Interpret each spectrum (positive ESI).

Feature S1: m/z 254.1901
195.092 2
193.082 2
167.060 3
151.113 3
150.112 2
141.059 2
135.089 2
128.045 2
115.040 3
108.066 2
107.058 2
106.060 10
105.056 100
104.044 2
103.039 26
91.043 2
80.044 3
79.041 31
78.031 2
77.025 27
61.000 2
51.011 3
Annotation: Tentative formulas, best first: C18H24N+ (score 0.88, explains 50%). The first would be C18H23N as [M+H]+. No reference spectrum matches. Eluted at 118 s.

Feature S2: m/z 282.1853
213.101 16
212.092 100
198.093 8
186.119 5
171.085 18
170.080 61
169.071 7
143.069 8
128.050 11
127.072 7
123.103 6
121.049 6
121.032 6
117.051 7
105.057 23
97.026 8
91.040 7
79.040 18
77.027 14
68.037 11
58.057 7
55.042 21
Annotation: Best ion formula, uncertain: C19H24NO+. A better scan would help confirm this. Much of the strong signal is not assigned to this ion. Eluted at 123 s.

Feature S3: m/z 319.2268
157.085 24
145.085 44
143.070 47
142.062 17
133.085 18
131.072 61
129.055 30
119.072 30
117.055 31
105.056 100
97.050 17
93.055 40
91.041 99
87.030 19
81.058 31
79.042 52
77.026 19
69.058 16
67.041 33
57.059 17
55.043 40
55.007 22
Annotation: Ion formula C20H31O3+; adduct and structure open. A better scan would help confirm this. Much of the strong signal is not assigned to this ion. Eluted at 125 s.

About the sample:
Organism listed for the study: Marine sponges, algae and tunicates
Study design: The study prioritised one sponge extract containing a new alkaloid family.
Material: marine sponge n-BuOH extract
Method: UPLC-QTOF MS/MS, Agilent 6545
Extract: n-BuOH partition of EtOH extract
Data set: Marine Specimens Lab
Repository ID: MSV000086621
